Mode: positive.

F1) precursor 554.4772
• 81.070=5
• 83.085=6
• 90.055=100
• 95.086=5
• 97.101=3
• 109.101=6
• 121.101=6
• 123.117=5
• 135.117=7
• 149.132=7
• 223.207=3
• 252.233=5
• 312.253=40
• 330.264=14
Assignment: Fragments with one fitting formula: 149.132 C11H17+, 135.117 C10H15+, 123.117 C9H15+, 121.101 C9H13+, 109.101 C8H13+, 95.086 C7H11+, 90.055 C3H8NO2+, 83.085 C6H11+, 81.070 C6H9+. Retention 13.0 min.

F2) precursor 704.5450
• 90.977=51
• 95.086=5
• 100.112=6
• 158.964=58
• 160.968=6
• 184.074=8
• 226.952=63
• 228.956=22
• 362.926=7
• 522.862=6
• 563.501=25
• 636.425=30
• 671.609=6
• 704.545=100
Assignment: Fragments with one fitting formula: 100.112 C6H14N+, 95.086 C7H11+. Retention 13.1 min.

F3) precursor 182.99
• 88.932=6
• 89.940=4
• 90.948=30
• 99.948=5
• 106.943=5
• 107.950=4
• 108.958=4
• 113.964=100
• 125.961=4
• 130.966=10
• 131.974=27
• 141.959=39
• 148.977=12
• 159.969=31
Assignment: Likely inorganic or metal-containing ion. Estimated probability 0.80. Retention 13.4 min.
